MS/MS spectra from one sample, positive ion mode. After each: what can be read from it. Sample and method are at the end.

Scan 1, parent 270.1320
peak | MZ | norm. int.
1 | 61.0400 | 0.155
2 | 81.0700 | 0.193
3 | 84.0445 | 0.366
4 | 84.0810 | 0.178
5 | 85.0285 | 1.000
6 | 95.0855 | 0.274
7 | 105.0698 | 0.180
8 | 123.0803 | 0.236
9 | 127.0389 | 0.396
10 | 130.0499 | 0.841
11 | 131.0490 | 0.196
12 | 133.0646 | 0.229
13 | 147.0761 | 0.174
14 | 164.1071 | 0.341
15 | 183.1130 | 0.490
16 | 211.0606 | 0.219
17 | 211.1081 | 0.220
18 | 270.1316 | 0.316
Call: Best ion formula, uncertain: C13H20NO5+. A better scan would help confirm this. Estimated probability 0.65. Retention time: 1.0 min.
Assigned peaks: 81.0700 C6H9+ loss of C7H11NO5; 84.0445 C4H6NO+ loss of C9H14O4; 84.0810 C5H10N+ loss of C8H10O5; 85.0285 C4H5O2+ loss of C9H15NO3; 95.0855 C7H11+ loss of C6H9NO5; 105.0698 C8H9+ loss of C5H11NO5; 123.0803 C8H11O+ loss of C5H9NO4; 127.0389 C6H7O3+ loss of C7H13NO2; 130.0499 C5H8NO3+ loss of C8H12O2; 131.0490 C9H7O+ loss of C4H13NO4; 133.0646 C9H9O+ loss of C4H11NO4; 164.1071 C10H14NO+ loss of C3H6O4; 211.0606 C10H11O5+ loss of C3H9N; 270.1316 C13H20NO5+ precursor

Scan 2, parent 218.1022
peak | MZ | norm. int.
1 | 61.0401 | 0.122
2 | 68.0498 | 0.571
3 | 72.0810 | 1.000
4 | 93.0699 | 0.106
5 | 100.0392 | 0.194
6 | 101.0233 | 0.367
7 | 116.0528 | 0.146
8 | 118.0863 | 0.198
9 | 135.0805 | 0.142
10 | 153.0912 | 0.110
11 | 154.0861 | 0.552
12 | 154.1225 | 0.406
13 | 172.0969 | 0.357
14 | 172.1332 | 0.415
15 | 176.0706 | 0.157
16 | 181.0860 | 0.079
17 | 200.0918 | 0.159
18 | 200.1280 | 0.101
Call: [M+H]+ of C9H15NO5; best candidate, uncertain: 2-(3-carboxypropanoylamino)-3-methylbutanoic acid, CC(C)C(NC(=O)CCC(=O)O)C(=O)O. Estimated probability 0.68. Retention time: 1.0 min.
Assigned peaks: 68.0498 C4H6N+ loss of C5H10O5; 72.0810 C4H10N+ loss of C5H6O5; 93.0699 C7H9+ loss of C2H7NO5; 100.0392 C4H6NO2+ loss of C5H10O3; 101.0233 C4H5O3+ loss of C5H11NO2; 118.0863 C5H12NO2+ loss of C4H4O3; 154.0861 C8H12NO2+ loss of CH2O2 + H2O; 172.0969 C8H14NO3+ loss of CH2O2; 200.0918 C9H14NO4+ loss of H2O
Ranked candidates for C9H15NO5 [M+H]+: 2-(3-carboxypropanoylamino)-3-methylbutanoic acid, CC(C)C(NC(=O)CCC(=O)O)C(=O)O 0.68; N-(3-carboxypropanoyl)-norvaline, CCCC(NC(=O)CCC(=O)O)C(=O)O 0.04; something else 0.28

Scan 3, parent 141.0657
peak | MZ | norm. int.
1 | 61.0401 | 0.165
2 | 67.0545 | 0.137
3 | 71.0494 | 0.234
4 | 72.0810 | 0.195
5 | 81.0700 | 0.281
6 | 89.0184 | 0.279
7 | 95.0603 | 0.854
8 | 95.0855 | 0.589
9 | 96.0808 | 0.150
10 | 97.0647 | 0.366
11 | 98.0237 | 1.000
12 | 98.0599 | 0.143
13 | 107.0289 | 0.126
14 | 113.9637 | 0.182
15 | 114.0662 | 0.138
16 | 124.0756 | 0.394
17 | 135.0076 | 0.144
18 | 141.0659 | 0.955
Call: C6H9N2O2+; most likely C6H8N2O2 as [M+H]+. No structure assigned. Retention time: 1.0 min.

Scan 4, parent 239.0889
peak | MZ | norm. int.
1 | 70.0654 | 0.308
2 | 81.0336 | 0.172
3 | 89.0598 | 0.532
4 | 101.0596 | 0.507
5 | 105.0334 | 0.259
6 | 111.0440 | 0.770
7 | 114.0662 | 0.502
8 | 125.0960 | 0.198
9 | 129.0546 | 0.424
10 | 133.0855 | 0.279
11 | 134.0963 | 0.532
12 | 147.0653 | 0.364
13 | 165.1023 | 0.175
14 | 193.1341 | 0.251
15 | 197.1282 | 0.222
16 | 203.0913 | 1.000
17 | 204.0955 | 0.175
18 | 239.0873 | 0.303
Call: Fragments with one fitting formula: 165.1023 C9H13N2O+, 134.0963 C9H12N+, 129.0546 C6H9O3+, 125.0960 C8H13O+, 114.0662 C4H8N3O+, 111.0440 C6H7O2+, 101.0596 C5H9O2+, 89.0598 C4H9O2+, 81.0336 C5H5O+, 70.0654 C4H8N+. Often a marker: 89.0598 (polyethylene glycol unit), 70.0654 (proline immonium); isomers are possible. No formula scored well. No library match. Retention time: 0.9 min.

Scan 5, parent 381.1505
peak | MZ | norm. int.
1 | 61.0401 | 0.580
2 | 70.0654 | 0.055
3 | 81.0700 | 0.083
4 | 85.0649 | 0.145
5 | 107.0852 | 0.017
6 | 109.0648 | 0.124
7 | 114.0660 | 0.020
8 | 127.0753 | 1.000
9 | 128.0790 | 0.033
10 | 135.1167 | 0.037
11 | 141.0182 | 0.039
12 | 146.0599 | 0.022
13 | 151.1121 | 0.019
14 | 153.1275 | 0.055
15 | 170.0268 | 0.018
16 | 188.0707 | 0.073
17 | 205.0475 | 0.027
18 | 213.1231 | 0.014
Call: Formula candidates: C14H25N2O10+ 0.53. The first would be C14H24N2O10 as [M+H]+. If C14H25N2O10+: peaks explained: 188.0707 C11H10NO2+, 153.1275 C10H17O+, 127.0753 C7H11O2+, 109.0648 C7H9O+, 85.0649 C5H9O+, 81.0700 C6H9+, 70.0654 C4H8N+. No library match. Retention time: 1.0 min.

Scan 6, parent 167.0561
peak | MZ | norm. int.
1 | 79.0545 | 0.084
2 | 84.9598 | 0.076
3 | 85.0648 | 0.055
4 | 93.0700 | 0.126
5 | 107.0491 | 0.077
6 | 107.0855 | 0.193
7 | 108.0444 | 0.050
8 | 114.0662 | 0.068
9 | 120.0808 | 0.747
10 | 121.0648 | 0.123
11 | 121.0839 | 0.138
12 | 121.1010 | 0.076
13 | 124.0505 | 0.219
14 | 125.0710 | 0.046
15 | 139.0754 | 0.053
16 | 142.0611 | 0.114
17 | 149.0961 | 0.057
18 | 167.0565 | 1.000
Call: C6H7N4O2+; most likely C6H6N4O2 as [M+H]+. No structure assigned. Retention time: 0.9 min.

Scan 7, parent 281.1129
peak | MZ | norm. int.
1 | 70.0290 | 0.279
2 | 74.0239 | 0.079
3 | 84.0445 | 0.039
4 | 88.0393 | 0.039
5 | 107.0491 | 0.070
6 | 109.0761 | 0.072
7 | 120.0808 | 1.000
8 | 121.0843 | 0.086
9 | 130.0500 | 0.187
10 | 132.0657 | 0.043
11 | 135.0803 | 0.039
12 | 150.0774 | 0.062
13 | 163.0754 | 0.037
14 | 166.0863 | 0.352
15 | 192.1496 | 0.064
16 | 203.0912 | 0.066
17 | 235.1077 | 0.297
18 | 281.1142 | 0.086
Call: [M+H]+ of C13H16N2O5; best candidate, uncertain: beta-aspartyl-phenylalanine, NC(CC(=O)NC(Cc1ccccc1)C(=O)O)C(=O)O. Estimated probability 0.59. Retention time: 0.9 min.
Assigned peaks: 70.0290 C3H4NO+; 74.0239 C2H4NO2+; 107.0491 C7H7O+ loss of C6H10N2O4; 109.0761 C6H9N2+ loss of C7H8O5; 120.0808 C8H10N+ loss of C5H7NO5; 130.0500 C5H8NO3+ loss of C8H9NO2; 132.0657 C5H10NO3+ loss of C8H7NO2; 166.0863 C9H12NO2+ loss of C4H5NO3; 203.0912 C9H15O5+ loss of C4H2N2; 235.1077 C12H15N2O3+ loss of CH2O2; 281.1142 C13H17N2O5+ precursor
Ranked candidates for C13H16N2O5 [M+H]+: beta-aspartyl-phenylalanine, NC(CC(=O)NC(Cc1ccccc1)C(=O)O)C(=O)O 0.59; Asp-Phe, NC(CC(=O)O)C(=O)NC(Cc1ccccc1)C(=O)O 0.05; something else 0.36

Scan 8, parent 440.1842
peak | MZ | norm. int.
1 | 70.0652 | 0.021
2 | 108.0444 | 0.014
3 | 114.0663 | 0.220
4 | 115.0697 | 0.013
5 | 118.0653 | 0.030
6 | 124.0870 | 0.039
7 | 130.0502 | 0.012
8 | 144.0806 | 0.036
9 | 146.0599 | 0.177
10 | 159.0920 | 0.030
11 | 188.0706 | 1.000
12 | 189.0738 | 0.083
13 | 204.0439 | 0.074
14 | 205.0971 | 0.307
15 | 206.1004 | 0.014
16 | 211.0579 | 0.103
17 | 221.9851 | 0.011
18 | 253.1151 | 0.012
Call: Formula candidates: C20H30N3O6S+ 0.45. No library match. Retention time: 0.9 min.

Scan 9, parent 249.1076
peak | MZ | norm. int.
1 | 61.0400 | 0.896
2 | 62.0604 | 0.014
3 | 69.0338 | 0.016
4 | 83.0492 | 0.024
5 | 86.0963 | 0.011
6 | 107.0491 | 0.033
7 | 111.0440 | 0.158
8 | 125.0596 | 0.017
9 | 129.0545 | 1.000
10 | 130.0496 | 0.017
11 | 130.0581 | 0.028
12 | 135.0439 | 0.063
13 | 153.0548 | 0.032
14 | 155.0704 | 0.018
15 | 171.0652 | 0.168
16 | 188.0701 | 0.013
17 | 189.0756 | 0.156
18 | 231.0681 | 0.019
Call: C9H17N2O6+; most likely C9H16N2O6 as [M+H]+. No structure assigned. Estimated probability 0.76. Retention time: 0.9 min.
Assigned peaks: 111.0440 C6H7O2+ loss of C3H10N2O4; 129.0545 C6H9O3+ loss of C3H8N2O3; 135.0439 C8H7O2+ loss of CH10N2O4; 171.0652 C8H11O4+ loss of CH6N2O2; 189.0756 C8H13O5+ loss of CH4N2O

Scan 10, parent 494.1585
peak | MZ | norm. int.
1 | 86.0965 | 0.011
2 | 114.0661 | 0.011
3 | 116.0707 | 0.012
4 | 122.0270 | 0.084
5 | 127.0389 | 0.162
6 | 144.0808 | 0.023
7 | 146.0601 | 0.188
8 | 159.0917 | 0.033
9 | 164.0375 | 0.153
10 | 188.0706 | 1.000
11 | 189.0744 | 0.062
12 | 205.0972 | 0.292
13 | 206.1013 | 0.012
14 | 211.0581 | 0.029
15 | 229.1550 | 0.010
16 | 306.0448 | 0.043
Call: Fragments with one fitting formula: 127.0389 C6H7O3+. Formula candidates: C22H28N3O8S+ 0.20. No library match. Retention time: 0.9 min.

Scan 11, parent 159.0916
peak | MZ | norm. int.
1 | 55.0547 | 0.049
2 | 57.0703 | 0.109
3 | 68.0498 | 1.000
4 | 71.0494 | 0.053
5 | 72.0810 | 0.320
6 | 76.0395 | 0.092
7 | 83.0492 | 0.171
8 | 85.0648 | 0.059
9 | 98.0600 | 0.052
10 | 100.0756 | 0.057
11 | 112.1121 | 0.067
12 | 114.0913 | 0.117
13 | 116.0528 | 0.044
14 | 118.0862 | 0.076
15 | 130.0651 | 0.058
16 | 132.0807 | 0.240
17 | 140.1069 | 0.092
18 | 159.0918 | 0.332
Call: Best ion formula, uncertain: C10H11N2+. Estimated probability 0.56. Retention time: 0.9 min.
Assigned peaks: 55.0547 C4H7+ loss of C6H4N2; 68.0498 C4H6N+ loss of C6H5N; 130.0651 C9H8N+ loss of CH3N; 132.0807 C9H10N+ loss of HCN; 159.0918 C10H11N2+ precursor

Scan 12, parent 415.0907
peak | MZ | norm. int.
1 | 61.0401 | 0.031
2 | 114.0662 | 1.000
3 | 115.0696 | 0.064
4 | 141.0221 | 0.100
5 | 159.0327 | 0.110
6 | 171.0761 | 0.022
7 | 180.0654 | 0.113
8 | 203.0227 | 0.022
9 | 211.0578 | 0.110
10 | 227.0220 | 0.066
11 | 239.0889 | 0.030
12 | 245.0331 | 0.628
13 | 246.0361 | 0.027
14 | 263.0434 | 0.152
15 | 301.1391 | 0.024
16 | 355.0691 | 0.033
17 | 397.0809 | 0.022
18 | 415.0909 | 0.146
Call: Reads as metal adduct ion. Estimated probability 0.56. Retention time: 0.9 min.

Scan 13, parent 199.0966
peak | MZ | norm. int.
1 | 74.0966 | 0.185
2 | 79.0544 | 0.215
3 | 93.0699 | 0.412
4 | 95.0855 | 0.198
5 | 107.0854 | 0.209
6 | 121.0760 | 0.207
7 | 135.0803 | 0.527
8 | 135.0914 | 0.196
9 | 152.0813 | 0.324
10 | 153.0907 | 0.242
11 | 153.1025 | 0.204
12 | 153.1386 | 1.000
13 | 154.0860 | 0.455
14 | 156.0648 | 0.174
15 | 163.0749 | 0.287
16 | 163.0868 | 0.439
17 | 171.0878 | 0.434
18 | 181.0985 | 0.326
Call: Neutral losses: 2 H2O to 163.0749, CH2O2 to 153.0907, CH2O2 + H2O to 135.0803. Fragments with one fitting formula: 153.1025 C8H13N2O+, 152.0813 C7H10N3O+, 135.0914 C8H11N2+, 135.0803 C9H11O+, 121.0760 C7H9N2+, 107.0854 C8H11+, 95.0855 C7H11+, 93.0699 C7H9+, 79.0544 C6H7+. No formula scored well. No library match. Retention time: 0.9 min.

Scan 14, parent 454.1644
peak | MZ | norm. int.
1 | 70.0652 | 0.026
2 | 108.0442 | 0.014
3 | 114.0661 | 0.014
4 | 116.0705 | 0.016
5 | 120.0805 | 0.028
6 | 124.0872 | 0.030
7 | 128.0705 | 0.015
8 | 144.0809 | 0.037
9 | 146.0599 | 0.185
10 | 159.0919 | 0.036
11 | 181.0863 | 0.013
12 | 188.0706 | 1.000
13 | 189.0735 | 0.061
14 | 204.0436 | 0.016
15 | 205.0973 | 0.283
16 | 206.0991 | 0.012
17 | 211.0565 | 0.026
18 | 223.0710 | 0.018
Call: Best ion formula, uncertain: C19H25N4O9+. The selected precursor is its M+1 isotope peak. Estimated probability 0.73. Retention time: 1.0 min.

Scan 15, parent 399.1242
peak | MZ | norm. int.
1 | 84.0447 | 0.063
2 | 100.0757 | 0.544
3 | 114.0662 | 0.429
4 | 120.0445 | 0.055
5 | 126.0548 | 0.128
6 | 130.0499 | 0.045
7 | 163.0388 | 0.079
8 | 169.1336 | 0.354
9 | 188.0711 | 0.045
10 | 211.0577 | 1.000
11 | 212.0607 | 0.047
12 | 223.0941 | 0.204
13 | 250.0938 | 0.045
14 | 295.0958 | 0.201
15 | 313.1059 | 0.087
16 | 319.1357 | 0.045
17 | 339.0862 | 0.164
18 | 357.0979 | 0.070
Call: Fragments with one fitting formula: 169.1336 C9H17N2O+, 126.0548 C6H8NO2+, 100.0757 C5H10NO+, 84.0447 C4H6NO+. No formula scored well. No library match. Retention time: 1.0 min.

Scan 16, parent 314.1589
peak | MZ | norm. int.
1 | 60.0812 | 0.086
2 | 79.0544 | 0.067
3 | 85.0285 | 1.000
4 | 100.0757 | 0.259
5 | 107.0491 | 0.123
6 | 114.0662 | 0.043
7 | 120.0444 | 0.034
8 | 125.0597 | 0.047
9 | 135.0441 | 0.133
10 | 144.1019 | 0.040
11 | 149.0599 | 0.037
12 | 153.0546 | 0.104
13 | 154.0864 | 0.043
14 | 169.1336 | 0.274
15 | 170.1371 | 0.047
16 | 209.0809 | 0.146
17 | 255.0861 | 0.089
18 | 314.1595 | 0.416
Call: C15H24NO6+; most likely C15H23NO6 as [M+H]+. No structure assigned. Estimated probability 0.90. Retention time: 1.0 min.
Assigned peaks: 60.0812 C3H10N+; 79.0544 C6H7+; 85.0285 C4H5O2+; 100.0757 C5H10NO+; 107.0491 C7H7O+; 125.0597 C7H9O2+ loss of C8H15NO4; 135.0441 C8H7O2+ loss of C7H17NO4; 144.1019 C7H14NO2+ loss of C8H10O4; 153.0546 C8H9O3+ loss of C7H15NO3; 154.0864 C8H12NO2+ loss of C7H12O4; 209.0809 C11H13O4+ loss of C4H11NO2; 255.0861 C12H15O6+ loss of C3H9N; 314.1595 C15H24NO6+ precursor

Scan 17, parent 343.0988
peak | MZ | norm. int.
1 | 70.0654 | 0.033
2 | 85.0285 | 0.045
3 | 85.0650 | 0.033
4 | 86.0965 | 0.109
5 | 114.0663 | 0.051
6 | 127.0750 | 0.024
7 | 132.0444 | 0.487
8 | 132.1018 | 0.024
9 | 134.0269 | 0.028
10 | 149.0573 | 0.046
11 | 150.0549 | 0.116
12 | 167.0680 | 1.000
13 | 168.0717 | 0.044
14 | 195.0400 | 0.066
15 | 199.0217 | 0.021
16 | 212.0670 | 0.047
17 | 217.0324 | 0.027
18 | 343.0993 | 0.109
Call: Neutral losses: C6H8O6 to 167.0680. Fragments with one fitting formula: 86.0965 C5H12N+. No formula scored well. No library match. Retention time: 1.0 min.

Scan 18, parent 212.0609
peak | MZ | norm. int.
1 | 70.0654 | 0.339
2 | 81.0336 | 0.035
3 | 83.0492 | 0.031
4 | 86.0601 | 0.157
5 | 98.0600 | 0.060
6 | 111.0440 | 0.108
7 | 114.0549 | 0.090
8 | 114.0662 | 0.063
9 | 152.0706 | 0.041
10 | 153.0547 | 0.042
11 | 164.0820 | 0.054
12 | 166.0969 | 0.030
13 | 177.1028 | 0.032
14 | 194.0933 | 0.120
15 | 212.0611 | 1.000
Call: Fragments with one fitting formula: 152.0706 C8H10NO2+, 70.0654 C4H8N+. Often a marker: 70.0654 (proline immonium); isomers are possible. No formula scored well. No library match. Retention time: 0.9 min.

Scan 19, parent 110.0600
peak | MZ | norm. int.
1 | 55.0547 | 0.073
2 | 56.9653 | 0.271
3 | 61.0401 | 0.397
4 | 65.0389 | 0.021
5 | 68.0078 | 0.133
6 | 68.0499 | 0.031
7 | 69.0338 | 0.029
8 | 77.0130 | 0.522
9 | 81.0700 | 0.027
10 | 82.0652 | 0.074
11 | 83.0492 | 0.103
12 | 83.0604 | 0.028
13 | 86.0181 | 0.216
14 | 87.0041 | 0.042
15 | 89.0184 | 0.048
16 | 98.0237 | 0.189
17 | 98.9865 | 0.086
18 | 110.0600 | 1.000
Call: Best ion formula, uncertain: C6H8NO+. Some main peaks are unassigned, so the spectrum may be mixed. Retention time: 1.0 min.

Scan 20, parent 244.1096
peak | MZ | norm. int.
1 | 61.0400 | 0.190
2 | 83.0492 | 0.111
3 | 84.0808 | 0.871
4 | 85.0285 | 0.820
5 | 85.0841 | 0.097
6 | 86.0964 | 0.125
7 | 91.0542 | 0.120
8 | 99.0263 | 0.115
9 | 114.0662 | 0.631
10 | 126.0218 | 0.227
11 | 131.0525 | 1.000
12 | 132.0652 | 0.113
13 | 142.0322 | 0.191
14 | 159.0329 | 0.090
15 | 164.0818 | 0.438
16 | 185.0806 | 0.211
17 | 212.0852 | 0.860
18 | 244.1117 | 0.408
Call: Fragments with one fitting formula: 114.0662 C4H8N3O+, 91.0542 C7H7+, 86.0964 C5H12N+, 85.0285 C4H5O2+, 84.0808 C5H10N+, 83.0492 C5H7O+. Often a marker: 84.0808 (lysine or pipecolate immonium); isomers are possible. No formula scored well. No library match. Retention time: 0.9 min.

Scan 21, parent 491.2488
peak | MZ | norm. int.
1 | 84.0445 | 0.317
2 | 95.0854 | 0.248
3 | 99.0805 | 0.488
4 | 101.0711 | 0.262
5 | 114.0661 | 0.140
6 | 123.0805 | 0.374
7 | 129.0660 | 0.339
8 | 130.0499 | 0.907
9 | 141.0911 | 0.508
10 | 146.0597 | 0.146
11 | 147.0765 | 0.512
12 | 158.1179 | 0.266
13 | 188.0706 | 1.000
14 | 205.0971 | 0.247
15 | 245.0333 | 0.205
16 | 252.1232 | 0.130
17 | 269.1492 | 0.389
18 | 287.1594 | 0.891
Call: C24H35N4O7+; most likely C24H34N4O7 as [M+H]+. No structure assigned. Likely class: Carboxylic acids and derivatives. Estimated probability 0.80. Retention time: 1.0 min.
Assigned peaks: 84.0445 C4H6NO+; 95.0854 C7H11+; 99.0805 C6H11O+; 101.0711 C4H9N2O+; 114.0661 C4H8N3O+; 123.0805 C8H11O+; 129.0660 C5H9N2O2+; 130.0499 C5H8NO3+; 141.0911 C8H13O2+; 146.0597 C9H8NO+; 147.0765 C5H11N2O3+; 158.1179 C8H16NO2+; 188.0706 C11H10NO2+; 205.0971 C11H13N2O2+; 252.1232 C13H18NO4+; 269.1492 C13H21N2O4+; 287.1594 C13H23N2O5+

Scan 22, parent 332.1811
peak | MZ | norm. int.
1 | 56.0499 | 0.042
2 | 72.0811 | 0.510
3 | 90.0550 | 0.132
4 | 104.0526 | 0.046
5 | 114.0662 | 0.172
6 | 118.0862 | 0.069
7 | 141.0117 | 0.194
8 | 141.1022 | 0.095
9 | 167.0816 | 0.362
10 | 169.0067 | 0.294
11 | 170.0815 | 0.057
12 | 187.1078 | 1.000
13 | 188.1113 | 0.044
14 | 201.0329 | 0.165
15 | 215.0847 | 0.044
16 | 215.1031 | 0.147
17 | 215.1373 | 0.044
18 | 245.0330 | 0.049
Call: [M+H]+ of C14H25N3O6; a weak lead is Asp-Val-Val, CC(C)C(NC(=O)C(NC(=O)C(N)CC(=O)O)C(C)C)C(=O)O or something close to it. Estimated probability 0.51. Retention time: 0.9 min.
Assigned peaks: 56.0499 C3H6N+; 72.0811 C4H10N+; 90.0550 C3H8NO2+; 114.0662 C4H8N3O+; 118.0862 C5H12NO2+; 141.1022 C7H13N2O+ loss of C7H13NO5; 167.0816 C8H11N2O2+ loss of C6H15NO4; 170.0815 C8H12NO3+ loss of C6H14N2O3; 187.1078 C8H15N2O3+ loss of C6H11NO3; 215.1031 C9H15N2O4+ loss of C5H11NO2
Ranked candidates for C14H25N3O6 [M+H]+: Asp-Val-Val, CC(C)C(NC(=O)C(NC(=O)C(N)CC(=O)O)C(C)C)C(=O)O 0.16; Val-Asp-Val, CC(C)C(N)C(=O)NC(CC(=O)O)C(=O)NC(C(=O)O)C(C)C 0.03; something else 0.81

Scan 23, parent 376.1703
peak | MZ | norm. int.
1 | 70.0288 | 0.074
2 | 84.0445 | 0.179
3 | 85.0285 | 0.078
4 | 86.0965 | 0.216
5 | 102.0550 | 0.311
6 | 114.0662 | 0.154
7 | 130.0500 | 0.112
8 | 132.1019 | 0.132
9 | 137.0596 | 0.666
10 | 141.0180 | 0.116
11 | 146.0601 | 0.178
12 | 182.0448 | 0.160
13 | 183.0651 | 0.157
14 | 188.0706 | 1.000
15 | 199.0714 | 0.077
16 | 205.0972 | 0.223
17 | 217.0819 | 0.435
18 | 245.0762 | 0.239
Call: [M+H]+ of C15H25N3O8; a weak lead is Leu-Asp-Glu, CC(C)CC(N)C(=O)NC(CC(=O)O)C(=O)NC(CCC(=O)O)C(=O)O or something close to it. Likely class: Polypeptides. Estimated probability 0.51. Retention time: 0.9 min.
Assigned peaks: 70.0288 C3H4NO+; 84.0445 C4H6NO+; 85.0285 C4H5O2+; 86.0965 C5H12N+; 102.0550 C4H8NO2+; 114.0662 C4H8N3O+; 130.0500 C5H8NO3+; 132.1019 C6H14NO2+; 137.0596 C8H9O2+; 141.0180 C6H5O4+; 146.0601 C9H8NO+; 182.0448 C8H8NO4+ loss of C7H18N2O4; 183.0651 C9H11O4+ loss of C6H15N3O4; 188.0706 C11H10NO2+ loss of C4H16N2O6; 199.0714 C8H11N2O4+ loss of C7H15NO4; 205.0972 C11H13N2O2+ loss of C4H13NO6; 217.0819 C8H13N2O5+ loss of C7H13NO3; 245.0762 C9H13N2O6+ loss of C6H13NO2

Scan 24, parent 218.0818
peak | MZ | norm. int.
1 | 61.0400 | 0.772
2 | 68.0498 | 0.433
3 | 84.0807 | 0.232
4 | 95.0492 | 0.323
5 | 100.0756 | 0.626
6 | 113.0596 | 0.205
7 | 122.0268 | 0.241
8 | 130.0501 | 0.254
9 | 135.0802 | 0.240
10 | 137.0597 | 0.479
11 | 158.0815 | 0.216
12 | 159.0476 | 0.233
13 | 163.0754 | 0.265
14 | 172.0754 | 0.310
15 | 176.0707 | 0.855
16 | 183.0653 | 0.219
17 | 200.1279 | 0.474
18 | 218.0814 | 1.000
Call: C12H12NO3+; most likely C12H11NO3 as [M+H]+. No structure assigned. Estimated probability 0.72. Retention time: 0.9 min.
Assigned peaks: 68.0498 C4H6N+ loss of C8H6O3; 95.0492 C6H7O+ loss of C6H5NO2; 113.0596 C6H9O2+ loss of C6H3NO; 130.0501 C5H8NO3+ loss of C7H4; 135.0802 C9H11O+ loss of C3HNO2; 137.0597 C8H9O2+ loss of C4H3NO; 163.0754 C10H11O2+ loss of C2HNO; 172.0754 C11H10NO+ loss of CH2O2; 176.0707 C10H10NO2+ loss of C2H2O; 218.0814 C12H12NO3+ precursor

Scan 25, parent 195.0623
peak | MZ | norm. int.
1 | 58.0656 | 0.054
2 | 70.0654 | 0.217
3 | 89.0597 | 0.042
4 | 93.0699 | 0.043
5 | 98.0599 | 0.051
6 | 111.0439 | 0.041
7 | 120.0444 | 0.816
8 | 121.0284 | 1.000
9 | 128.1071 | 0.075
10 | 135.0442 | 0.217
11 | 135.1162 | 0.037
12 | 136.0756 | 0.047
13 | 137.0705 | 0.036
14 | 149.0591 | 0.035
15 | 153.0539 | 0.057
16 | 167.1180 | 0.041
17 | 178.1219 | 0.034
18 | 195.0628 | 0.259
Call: No formula scored well. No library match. Retention time: 0.9 min.

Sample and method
Sample origin: Homo sapiens
MS platform: Q Exactive
Material: urine
Clinical group: no diabetes, overweight
Method: C18 RP-UHPLC, positive mode, Q Exactive
Study: IIN - Seed Urine Data
MassIVE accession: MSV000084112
